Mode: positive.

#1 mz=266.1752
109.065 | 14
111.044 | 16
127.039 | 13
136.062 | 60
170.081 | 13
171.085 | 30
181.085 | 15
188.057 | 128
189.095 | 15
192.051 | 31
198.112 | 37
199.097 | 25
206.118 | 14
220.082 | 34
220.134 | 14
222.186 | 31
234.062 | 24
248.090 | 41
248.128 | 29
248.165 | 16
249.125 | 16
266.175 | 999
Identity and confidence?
Ion formula probably C15H24NO3+. This spectrum alone may not be enough to confirm it. Retention 115 s.

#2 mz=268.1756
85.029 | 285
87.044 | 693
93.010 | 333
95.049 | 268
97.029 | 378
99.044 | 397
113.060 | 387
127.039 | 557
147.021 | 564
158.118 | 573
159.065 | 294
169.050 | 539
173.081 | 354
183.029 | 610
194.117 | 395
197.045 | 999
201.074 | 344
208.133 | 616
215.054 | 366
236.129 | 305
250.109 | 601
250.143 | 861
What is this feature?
Ion formula probably C11H26NO6+. This spectrum alone may not be enough to confirm it. Retention 77 s.

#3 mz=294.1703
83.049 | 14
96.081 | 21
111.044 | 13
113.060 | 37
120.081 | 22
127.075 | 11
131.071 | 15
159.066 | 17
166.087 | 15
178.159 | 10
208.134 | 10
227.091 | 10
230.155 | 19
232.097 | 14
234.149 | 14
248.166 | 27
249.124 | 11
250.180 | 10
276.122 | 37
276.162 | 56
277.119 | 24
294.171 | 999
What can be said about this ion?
Ion formula probably C16H24NO4+. Retention 170 s.
Peak formulas, by exact mass: 83.049: C5H7O+ | 96.081: C6H10N+ (C10H14O4 lost) | 111.044: C6H7O2+ (C10H17NO2 lost) | 113.060: C6H9O2+ (C10H15NO2 lost) | 120.081: C8H10N+ (C8H14O4 lost) | 127.075: C7H11O2+ (C9H13NO2 lost) | 131.071: C6H11O3+ (C10H13NO lost) | 159.066: C7H11O4+ (C9H13N lost) | 166.087: C9H12NO2+ (C7H12O2 lost) | 178.159: C12H20N+ (C4H4O4 lost) | 208.134: C12H18NO2+ (C4H6O2 lost) | 230.155: C15H20NO+ (CH2O2 + H2O lost) | 232.097: C13H14NO3+ (C3H10O lost) | 234.149: C14H20NO2+ (C2H4O2 lost) | 250.180: C15H24NO2+ (CO2 lost) | 294.171: C16H24NO4+ precursor

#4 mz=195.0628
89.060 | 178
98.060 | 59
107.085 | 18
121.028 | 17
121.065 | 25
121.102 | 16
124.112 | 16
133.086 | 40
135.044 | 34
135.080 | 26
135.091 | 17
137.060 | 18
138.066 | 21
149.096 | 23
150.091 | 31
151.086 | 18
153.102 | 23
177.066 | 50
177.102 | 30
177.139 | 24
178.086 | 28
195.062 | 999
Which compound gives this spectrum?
Ion C8H12NaO4+, likely [M+Na]+ of C8H12O4; structure open. Retention 168 s.

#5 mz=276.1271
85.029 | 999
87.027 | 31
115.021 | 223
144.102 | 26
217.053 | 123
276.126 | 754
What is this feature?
Ion formula probably C12H22NO4S+. Retention 116 s.
Peak formulas, by exact mass: 85.029: C4H5O2+ (C8H17NO2S lost) | 115.021: C5H7OS+ (C7H15NO3 lost) | 217.053: C9H13O4S+ (C3H9N lost) | 276.126: C12H22NO4S+ precursor

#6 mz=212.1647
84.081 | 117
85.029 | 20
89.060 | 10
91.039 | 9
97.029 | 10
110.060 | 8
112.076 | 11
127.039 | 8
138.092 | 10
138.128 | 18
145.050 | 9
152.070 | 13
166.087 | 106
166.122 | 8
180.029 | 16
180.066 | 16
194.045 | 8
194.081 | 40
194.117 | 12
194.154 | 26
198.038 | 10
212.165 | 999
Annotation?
Ion C12H22NO2+, likely [M+H]+ of C12H21NO2; structure open. Retention 165 s.

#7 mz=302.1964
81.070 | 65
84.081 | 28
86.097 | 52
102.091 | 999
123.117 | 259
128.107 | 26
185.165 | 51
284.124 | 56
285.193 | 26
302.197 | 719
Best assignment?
[M+H]+ of C15H27NO5; best candidate, uncertain: CC1(C)CC(OC(=O)CCC(=O)O)CC(C)(C)N1CCO. Retention 106 s.
Possible structures for C15H27NO5 [M+H]+ (probability): CC1(C)CC(OC(=O)CCC(=O)O)CC(C)(C)N1CCO, p=0.64 | CC1(C)CC(O)CC(C)(C)N1CCOC(=O)CCC(=O)O, p=0.05 | CCON1C(C)(C)CC(OC(=O)CCC(=O)O)CC1(C)C, p=0.04 | CC(O)N1C(C)(C)CC(OC(=O)CCC(=O)O)CC1(C)C, p=0.03 | none of these, p=0.24
Peak formulas, by exact mass: 81.070: C6H9+ | 86.097: C5H12N+ | 102.091: C5H12NO+ | 123.117: C9H15+ (C6H13NO5 lost) | 302.197: C15H28NO5+ precursor

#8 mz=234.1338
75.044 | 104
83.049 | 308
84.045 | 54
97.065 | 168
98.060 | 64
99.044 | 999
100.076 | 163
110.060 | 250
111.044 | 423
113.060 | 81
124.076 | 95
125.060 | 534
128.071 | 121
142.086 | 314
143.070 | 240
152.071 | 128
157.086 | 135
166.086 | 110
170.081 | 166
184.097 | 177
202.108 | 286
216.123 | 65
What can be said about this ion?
[M+H]+ of C10H19NO5; a weak lead is N-(4-hydroxy-2,5-dimethoxy-6-methyloxan-3-yl)acetamide, COC1OC(C)C(OC)C(O)C1NC(C)=O or something close to it. Retention 86 s.
Peak formulas, by exact mass: 75.044: C3H7O2+ (C7H13NO3 lost) | 83.049: C5H7O+ (C5H13NO4 lost) | 84.045: C4H6NO+ (C6H14O4 lost) | 97.065: C6H9O+ (C4H11NO4 lost) | 98.060: C5H8NO+ (C5H12O4 lost) | 99.044: C5H7O2+ (C5H13NO3 lost) | 100.076: C5H10NO+ (C5H10O4 lost) | 110.060: C6H8NO+ (C4H12O4 lost) | 111.044: C6H7O2+ (C4H13NO3 lost) | 113.060: C6H9O2+ (C4H11NO3 lost) | 124.076: C7H10NO+ (C3H10O4 lost) | 125.060: C7H9O2+ (C3H11NO3 lost) | 128.071: C6H10NO2+ (C4H10O3 lost) | 142.086: C7H12NO2+ (C3H8O3 lost) | 143.070: C7H11O3+ (C3H9NO2 lost) | 152.071: C8H10NO2+ (C2H10O3 lost) | 157.086: C8H13O3+ (C2H7NO2 lost) | 166.086: C9H12NO2+ (CH8O3 lost) | 170.081: C8H12NO3+ (C2H8O2 lost) | 184.097: C9H14NO3+ (CH6O2 lost) | 202.108: C9H16NO4+ (CH4O lost) | 216.123: C10H18NO4+ (H2O lost)

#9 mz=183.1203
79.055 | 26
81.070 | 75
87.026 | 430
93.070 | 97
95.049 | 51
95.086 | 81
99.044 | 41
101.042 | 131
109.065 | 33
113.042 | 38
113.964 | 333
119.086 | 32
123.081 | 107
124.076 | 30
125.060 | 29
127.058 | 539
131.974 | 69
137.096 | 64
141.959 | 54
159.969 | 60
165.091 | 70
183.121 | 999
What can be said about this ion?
Ion formula probably C11H19S+. Retention 173 s.
Peak formulas, by exact mass: 79.055: C6H7+ (C5H12S lost) | 81.070: C6H9+ (C5H10S lost) | 87.026: C4H7S+ (C7H12 lost) | 93.070: C7H9+ (C4H10S lost) | 95.086: C7H11+ (C4H8S lost) | 101.042: C5H9S+ (C6H10 lost) | 113.042: C6H9S+ (C5H10 lost) | 119.086: C9H11+ (C2H8S lost) | 127.058: C7H11S+ (C4H8 lost) | 183.121: C11H19S+ precursor

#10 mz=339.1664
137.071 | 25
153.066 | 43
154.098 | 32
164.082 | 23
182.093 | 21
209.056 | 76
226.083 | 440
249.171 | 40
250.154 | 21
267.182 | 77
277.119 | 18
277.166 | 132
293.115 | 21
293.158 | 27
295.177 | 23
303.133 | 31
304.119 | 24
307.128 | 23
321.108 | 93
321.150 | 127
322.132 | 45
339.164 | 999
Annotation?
Tentative formulas, best first: C15H23N4O5+ (score 0.51, explains 64%). Top candidate: [M+H]+ of C15H22N4O5. If C15H23N4O5+: fragment formulas: 295.177 C14H23N4O3+, 277.166 C14H21N4O2+, 277.119 C14H17N2O4+, 267.182 C13H23N4O2+, 249.171 C13H21N4O+, 226.083 C9H12N3O4+, 209.056 C9H9N2O4+, 182.093 C8H12N3O2+, 164.082 C8H10N3O+, 154.098 C7H12N3O+, 153.066 C7H9N2O2+, 137.071 C7H9N2O+. Retention 175 s.

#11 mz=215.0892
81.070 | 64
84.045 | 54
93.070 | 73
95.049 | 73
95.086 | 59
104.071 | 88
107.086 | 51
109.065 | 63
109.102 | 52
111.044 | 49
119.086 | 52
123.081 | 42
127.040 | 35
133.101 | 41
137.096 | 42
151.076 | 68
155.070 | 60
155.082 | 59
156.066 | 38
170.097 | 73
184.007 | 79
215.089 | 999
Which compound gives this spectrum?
Ion formula probably C8H16NaO5+. This spectrum alone may not be enough to confirm it. Retention 120 s.

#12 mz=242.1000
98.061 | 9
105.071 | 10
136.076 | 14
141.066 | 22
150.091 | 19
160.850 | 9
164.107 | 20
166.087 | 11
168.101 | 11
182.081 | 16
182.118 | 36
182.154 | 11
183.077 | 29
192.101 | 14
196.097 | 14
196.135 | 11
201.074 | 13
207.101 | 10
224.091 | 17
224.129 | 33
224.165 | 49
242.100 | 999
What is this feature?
Composition C9H17NNaO5+; not identified further. Another ion of the same compound would help confirm this. Retention 87 s.

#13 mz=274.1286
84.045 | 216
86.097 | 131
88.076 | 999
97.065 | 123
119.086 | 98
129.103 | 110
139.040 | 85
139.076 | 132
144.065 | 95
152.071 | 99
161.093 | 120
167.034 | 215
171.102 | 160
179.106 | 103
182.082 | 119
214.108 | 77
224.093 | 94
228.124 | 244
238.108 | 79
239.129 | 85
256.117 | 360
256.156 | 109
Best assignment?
Ion C12H20NO6+, likely [M+H]+ of C12H19NO6; structure open. Retention 110 s.
Peak formulas, by exact mass: 84.045: C4H6NO+ (C8H14O5 lost) | 86.097: C5H12N+ (C7H8O6 lost) | 88.076: C4H10NO+ (C8H10O5 lost) | 97.065: C6H9O+ (C6H11NO5 lost) | 119.086: C9H11+ (C3H9NO6 lost) | 139.040: C7H7O3+ (C5H13NO3 lost) | 139.076: C8H11O2+ (C4H9NO4 lost) | 144.065: C6H10NO3+ (C6H10O3 lost) | 152.071: C8H10NO2+ (C4H10O4 lost) | 171.102: C9H15O3+ (C3H5NO3 lost) | 179.106: C11H15O2+ (CH5NO4 lost) | 182.082: C9H12NO3+ (C3H8O3 lost) | 214.108: C10H16NO4+ (C2H4O2 lost) | 224.093: C11H14NO4+ (CH6O2 lost) | 228.124: C11H18NO4+ (CH2O2 lost) | 238.108: C12H16NO4+ (2 H2O lost)

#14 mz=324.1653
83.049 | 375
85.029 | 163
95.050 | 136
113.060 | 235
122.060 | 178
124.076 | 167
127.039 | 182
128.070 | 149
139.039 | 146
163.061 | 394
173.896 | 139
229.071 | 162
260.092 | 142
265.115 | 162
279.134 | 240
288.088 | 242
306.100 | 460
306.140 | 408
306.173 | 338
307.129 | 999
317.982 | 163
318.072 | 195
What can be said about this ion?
Low-mass fragments fit 124.076 C7H10NO+, 122.060 C7H8NO+, 113.060 C6H9O2+, 95.050 C6H7O+, 85.029 C4H5O2+, 83.049 C5H7O+. Retention 159 s.

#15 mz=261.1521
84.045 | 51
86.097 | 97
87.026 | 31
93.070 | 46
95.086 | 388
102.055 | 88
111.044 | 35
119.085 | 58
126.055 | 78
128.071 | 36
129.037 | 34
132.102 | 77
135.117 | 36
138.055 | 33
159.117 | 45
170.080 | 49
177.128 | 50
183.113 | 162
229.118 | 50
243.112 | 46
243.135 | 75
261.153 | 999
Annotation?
Low-mass fragments fit 132.102 C6H14NO2+, 95.086 C7H11+. Retention 121 s.

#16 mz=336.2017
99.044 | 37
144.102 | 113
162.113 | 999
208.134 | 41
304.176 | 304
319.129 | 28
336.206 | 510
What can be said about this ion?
Tentative formulas, best first: C15H30NO7+ (score 0.72, explains 65%). If C15H30NO7+: main product ions: 304.176 C14H26NO6+, 208.134 C12H18NO2+, 162.113 C7H16NO3+. Neutral losses: CH4O to 304.176. Retention 110 s.

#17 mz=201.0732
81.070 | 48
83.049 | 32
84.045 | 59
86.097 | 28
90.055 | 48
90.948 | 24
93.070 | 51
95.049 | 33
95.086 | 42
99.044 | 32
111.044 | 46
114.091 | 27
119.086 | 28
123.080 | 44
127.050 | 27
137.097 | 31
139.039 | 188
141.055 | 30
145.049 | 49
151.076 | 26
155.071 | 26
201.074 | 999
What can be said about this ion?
Low-mass fragments fit 127.050 C5H7N2O2+, 90.055 C3H8NO2+, 84.045 C4H6NO+. Retention 74 s.

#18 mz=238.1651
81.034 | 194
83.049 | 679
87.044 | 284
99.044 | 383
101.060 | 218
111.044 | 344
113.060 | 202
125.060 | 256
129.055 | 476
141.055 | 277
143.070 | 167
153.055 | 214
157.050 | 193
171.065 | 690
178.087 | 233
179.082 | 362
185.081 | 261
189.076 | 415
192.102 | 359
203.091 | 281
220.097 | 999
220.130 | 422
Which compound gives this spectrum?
Not annotated. Retention 79 s.

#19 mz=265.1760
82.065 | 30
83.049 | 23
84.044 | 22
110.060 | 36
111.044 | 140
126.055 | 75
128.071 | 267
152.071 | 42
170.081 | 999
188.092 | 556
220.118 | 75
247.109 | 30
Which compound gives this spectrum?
Ion C11H25N2O5+, likely [M+NH4]+ of C11H21NO5; structure open. Retention 93 s.
Peak formulas, by exact mass: 111.044: C6H7O2+ (C5H18N2O3 lost) | 126.055: C6H8NO2+ (C5H17NO3 lost) | 128.071: C6H10NO2+ (C5H15NO3 lost) | 152.071: C8H10NO2+ (C3H15NO3 lost) | 170.081: C8H12NO3+ (C3H13NO2 lost) | 188.092: C8H14NO4+ (C3H11NO lost) | 220.118: C9H18NO5+ (C2H7N lost)

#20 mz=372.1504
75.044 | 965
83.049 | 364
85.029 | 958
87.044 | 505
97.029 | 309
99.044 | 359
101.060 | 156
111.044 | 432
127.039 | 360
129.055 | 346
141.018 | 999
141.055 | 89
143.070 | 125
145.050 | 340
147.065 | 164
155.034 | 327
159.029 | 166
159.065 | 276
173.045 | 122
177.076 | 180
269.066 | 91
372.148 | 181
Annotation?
[M+NH4]+ of C13H22O11; a weak lead is COC1OC(C(=O)O)C(OC2OC(C)C(O)C(O)C2O)C(O)C1O or something close to it. Retention 75 s.
Peak formulas, by exact mass: 75.044: C3H7O2+ | 83.049: C5H7O+ | 85.029: C4H5O2+ | 87.044: C4H7O2+ | 97.029: C5H5O2+ | 99.044: C5H7O2+ | 101.060: C5H9O2+ | 111.044: C6H7O2+ | 127.039: C6H7O3+ | 129.055: C6H9O3+ | 141.018: C6H5O4+ | 141.055: C7H9O3+ | 143.070: C7H11O3+ | 145.050: C6H9O4+ | 147.065: C6H11O4+ | 155.034: C7H7O4+ | 159.029: C6H7O5+ | 159.065: C7H11O4+ | 173.045: C7H9O5+ (C6H17NO6 lost) | 177.076: C7H13O5+ (C6H13NO6 lost) | 269.066: C12H13O7+ (CH13NO4 lost) | 372.148: C13H26NO11+ precursor

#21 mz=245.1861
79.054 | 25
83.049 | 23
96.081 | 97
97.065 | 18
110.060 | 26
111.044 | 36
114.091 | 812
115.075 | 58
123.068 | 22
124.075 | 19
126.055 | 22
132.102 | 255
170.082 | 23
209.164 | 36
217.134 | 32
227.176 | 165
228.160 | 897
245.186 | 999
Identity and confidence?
Likely N-(6-aminohexanoyl)-6-aminohexanoic acid, NCCCCCC(=O)NCCCCCC(=O)O (C12H24N2O3, [M+H]+). Class: Fatty Acyls. Retention 110 s.
Possible structures for C12H24N2O3 [M+H]+ (probability): N-(6-aminohexanoyl)-6-aminohexanoic acid, NCCCCCC(=O)NCCCCCC(=O)O, p=0.74 | none of these, p=0.26
Peak formulas, by exact mass: 96.081: C6H10N+ (C6H15NO3 lost) | 114.091: C6H12NO+ (piece *C(=O)CCCCCN) | 115.075: C6H11O2+ (piece *CCCCCC(=O)O) | 132.102: C6H14NO2+ (piece *NCCCCCC(=O)O) | 209.164: C12H21N2O+ (2 H2O lost) | 227.176: C12H23N2O2+ (H2O lost) | 228.160: C12H22NO3+ (NH3 lost) | 245.186: C12H25N2O3+ precursor

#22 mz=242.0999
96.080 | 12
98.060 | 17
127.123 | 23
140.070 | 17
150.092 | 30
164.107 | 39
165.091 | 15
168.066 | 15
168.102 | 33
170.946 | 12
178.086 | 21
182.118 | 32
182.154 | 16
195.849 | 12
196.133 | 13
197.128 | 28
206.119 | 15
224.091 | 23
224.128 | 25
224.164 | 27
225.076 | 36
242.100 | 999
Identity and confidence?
Composition C9H17NNaO5+; not identified further. Another ion of the same compound would help confirm this. Retention 109 s.

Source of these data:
Source given for the study: environmental samples
Preparation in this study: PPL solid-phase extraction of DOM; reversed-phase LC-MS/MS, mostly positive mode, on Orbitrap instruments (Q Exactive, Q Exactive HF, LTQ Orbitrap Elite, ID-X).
Material: algae extract 5% in marine DOM
Method: laboratory 1
Extract: PPL solid-phase extraction
Project: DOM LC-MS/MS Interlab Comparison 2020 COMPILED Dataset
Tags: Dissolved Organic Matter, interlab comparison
